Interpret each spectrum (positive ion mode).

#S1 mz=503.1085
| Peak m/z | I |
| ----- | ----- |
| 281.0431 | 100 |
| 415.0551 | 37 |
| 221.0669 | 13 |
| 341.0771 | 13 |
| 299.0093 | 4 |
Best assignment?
Reads as siloxane background ion. RT = 53.9 min

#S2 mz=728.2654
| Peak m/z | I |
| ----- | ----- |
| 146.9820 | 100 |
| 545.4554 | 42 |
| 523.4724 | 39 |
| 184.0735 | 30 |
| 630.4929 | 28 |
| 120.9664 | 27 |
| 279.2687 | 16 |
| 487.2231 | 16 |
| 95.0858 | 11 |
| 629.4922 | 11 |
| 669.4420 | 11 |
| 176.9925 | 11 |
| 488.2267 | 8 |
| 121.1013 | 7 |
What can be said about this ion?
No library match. Formula: undetermined. Low-mass fragments fit 121.1013 C9H13+, 95.0858 C7H11+. RT = 53.6 min

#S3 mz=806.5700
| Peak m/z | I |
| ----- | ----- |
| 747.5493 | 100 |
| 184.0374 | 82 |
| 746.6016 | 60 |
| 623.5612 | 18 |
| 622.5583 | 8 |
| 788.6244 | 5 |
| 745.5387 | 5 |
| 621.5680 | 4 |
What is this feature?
Best ion formula, uncertain: C46H81NO8P+. This spectrum alone may not be enough to confirm it. RT = 53.1 min

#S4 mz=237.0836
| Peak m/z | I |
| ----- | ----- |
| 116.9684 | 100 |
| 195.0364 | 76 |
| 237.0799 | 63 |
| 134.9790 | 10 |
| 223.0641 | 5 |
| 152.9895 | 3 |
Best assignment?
Reads as calcium adduct ion (CaC8H21O3S+). RT = 52.6 min

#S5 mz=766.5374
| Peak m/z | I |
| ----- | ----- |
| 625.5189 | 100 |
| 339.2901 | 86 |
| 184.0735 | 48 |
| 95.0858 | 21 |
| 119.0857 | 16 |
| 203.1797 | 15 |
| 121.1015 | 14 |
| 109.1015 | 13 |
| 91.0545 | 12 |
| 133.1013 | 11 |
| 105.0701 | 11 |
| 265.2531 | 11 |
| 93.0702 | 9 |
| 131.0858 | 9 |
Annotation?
Ion formula C43H77NO8P+; adduct and structure open. RT = 53.7 min.
Fragment ions: 91.0545 C7H7+; 93.0702 C7H9+; 95.0858 C7H11+; 105.0701 C8H9+; 109.1015 C8H13+; 119.0857 C9H11+; 121.1015 C9H13+; 131.0858 C10H11+; 133.1013 C10H13+; 184.0735 C5H15NO4P+; 203.1797 C15H23+; 265.2531 C18H33O+; 339.2901 C21H39O3+

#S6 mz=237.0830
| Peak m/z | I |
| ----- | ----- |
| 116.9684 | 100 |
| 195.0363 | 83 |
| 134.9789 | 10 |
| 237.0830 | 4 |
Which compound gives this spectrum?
Reads as calcium adduct ion (CaC8H21O3S+). RT = 53.7 min

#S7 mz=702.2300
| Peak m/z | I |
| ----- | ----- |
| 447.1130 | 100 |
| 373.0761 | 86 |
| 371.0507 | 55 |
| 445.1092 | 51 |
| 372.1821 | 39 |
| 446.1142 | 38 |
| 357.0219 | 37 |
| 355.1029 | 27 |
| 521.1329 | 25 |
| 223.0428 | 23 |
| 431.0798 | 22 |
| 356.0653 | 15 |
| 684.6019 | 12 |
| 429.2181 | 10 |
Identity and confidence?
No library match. Ranked ion formulas (unconfirmed): C36H36N3O12+ (score 0.12, explains 88%). RT = 53.6 min

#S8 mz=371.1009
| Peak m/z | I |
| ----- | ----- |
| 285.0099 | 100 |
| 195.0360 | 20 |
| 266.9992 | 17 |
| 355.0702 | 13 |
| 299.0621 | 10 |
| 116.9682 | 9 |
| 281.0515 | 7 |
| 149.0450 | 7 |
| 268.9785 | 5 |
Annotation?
Reads as siloxane background ion. RT = 53.1 min

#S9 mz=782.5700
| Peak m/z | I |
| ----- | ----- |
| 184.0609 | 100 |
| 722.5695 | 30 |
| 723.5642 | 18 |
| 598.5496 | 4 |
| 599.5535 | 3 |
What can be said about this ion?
Probably PC 36:4, C44H80NO8P, as [M+H]+. RT = 53.7 min.
Fragment ions: 184.0609 C8H10NO4+

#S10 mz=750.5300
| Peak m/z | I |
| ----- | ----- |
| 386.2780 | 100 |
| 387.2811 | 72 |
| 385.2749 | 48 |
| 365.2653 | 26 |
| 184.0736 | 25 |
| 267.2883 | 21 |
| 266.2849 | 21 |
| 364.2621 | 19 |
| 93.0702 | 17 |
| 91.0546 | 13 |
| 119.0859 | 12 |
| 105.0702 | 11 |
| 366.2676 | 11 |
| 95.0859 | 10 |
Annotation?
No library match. Formula: undetermined. Low-mass fragments fit 119.0859 C9H11+, 105.0702 C8H9+, 95.0859 C7H11+, 93.0702 C7H9+, 91.0546 C7H7+. RT = 53.4 min

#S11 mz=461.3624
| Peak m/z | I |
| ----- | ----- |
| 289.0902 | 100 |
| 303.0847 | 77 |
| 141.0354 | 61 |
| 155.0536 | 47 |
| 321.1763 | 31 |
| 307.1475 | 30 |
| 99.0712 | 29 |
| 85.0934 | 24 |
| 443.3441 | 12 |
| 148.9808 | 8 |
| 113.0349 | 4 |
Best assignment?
Best ion formula, uncertain: C29H49O4+. This scan alone may not settle the call. Much of the strong signal is not assigned to this ion. RT = 53.6 min

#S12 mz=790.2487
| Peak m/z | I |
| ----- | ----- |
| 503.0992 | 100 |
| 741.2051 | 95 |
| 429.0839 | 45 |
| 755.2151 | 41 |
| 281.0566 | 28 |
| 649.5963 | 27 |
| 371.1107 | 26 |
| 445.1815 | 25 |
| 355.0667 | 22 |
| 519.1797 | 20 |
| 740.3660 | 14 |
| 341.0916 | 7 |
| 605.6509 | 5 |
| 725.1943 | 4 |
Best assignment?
Reads as siloxane background ion. This scan alone may not settle the call. RT = 52.5 min

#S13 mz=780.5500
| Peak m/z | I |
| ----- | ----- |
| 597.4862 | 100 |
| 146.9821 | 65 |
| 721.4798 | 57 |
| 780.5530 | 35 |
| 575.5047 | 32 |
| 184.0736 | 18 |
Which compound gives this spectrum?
Likely formula C42H80NO8P ([M+Na]+, ion C42H80NNaO8P+). RT = 52.5 min.
Fragment ions: 146.9821 C2H5NaO4P+; 575.5047 C37H67O4+; 721.4798 C39H71NaO8P+ (C3H9N lost); 780.5530 C42H80NNaO8P+ precursor

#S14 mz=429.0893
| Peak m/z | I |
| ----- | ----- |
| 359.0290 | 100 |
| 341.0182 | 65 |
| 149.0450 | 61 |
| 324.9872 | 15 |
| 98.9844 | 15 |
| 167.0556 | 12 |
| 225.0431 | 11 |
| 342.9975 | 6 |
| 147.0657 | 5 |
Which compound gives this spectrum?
Reads as siloxane background ion. RT = 52.6 min

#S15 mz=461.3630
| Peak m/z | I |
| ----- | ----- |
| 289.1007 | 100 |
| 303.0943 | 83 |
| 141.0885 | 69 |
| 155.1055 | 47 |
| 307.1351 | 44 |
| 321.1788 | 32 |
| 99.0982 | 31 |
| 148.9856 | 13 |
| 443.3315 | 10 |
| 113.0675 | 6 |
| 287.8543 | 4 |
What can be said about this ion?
Best ion formula, uncertain: C29H49O4+. This scan alone may not settle the call. Much of the strong signal is not assigned to this ion. RT = 52.5 min

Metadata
Source: Mus musculus
MS platform: LTQ Orbitrap Velos
Preparation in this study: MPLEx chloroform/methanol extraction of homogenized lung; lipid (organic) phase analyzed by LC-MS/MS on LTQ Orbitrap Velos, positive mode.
Treatment: mock infection (PBS)
Material: lung
Method: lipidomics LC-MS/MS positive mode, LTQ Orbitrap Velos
Time: 2 days
Dataset: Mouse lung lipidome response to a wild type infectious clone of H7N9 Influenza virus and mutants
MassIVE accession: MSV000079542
